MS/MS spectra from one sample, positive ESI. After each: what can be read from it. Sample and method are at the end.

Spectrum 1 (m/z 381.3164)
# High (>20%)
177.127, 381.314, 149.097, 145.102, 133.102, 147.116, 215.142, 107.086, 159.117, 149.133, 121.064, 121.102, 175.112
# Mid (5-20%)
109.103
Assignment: Ion formula probably C27H41O+. Observed at 578 s.
Peaks: m/z 381.314 precursor | m/z 215.142 C15H19O+ | m/z 177.127 C12H17O+ | m/z 175.112 C12H15O+ | m/z 159.117 C12H15+ | m/z 149.133 C11H17+ | m/z 149.097 C10H13O+ | m/z 147.116 C11H15+ | m/z 145.102 C11H13+ | m/z 133.102 C10H13+ | m/z 121.102 C9H13+ | m/z 121.064 C8H9O+ | m/z 109.103 C8H13+ | m/z 107.086 C8H11+
Candidates, with the chance of each: CC(C)=CCCC(C)C1CCC2C3C=CC4=CC(=O)CCC4(C)C3CCC12C as [M+H]+ (16%) | 7-keto-25-hydroxycholesterol, CC(CCCC(C)(C)O)C1CCC2C3C(=O)C=C4CC(O)CCC4(C)C3CCC12C as [M+H-2H2O]+ (5%) | something else (79%)

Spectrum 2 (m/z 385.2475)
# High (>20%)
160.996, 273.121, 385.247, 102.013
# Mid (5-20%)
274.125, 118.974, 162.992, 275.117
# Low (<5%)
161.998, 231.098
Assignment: C19H37N4S2+; most likely C19H36N4S2 as [M+H]+. No structure assigned. Observed at 565 s.
Peaks: m/z 385.247 precursor | m/z 273.121 C11H21N4S2+ | m/z 118.974 C2H3N2S2+
Candidates for C19H36N4S2 [M+H]+, with the chance of each: 4,6-bis(octylsulfanyl)-1,3,5-triazin-2-amine, CCCCCCCCSc1nc(N)nc(SCCCCCCCC)n1 (23%) | 6-(dioctylamino)-1H-1,3,5-triazine-2,4-dithione, CCCCCCCCN(CCCCCCCC)c1nc(=S)[nH]c(=S)[nH]1 (9%) | CCCCC(CC)CSc1nc(N)nc(SCC(CC)CCCC)n1 (in silico) (7%) | 6-[bis(2-ethylhexyl)amino]-1H-1,3,5-triazine-2,4-dithione, CCCCC(CC)CN(CC(CC)CCCC)c1nc(=S)[nH]c(=S)[nH]1 (3%) | something else (58%)

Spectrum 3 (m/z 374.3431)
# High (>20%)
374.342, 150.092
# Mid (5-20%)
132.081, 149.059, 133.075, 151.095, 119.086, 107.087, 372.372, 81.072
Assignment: Ion formula probably C25H44NO+. Observed at 567 s.
Peaks: m/z 374.342 precursor | m/z 150.092 C9H12NO+ | m/z 132.081 C9H10N+ | m/z 119.086 C9H11+ | m/z 107.087 C8H11+

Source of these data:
Source: Homo sapiens
Acquired on: maXis
Preparation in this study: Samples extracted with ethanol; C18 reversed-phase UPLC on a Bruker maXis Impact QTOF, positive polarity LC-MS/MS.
Material: feces
Method: C18 RP-UPLC maXis Impact positive mode
Clinical group: healthy late preterm infant
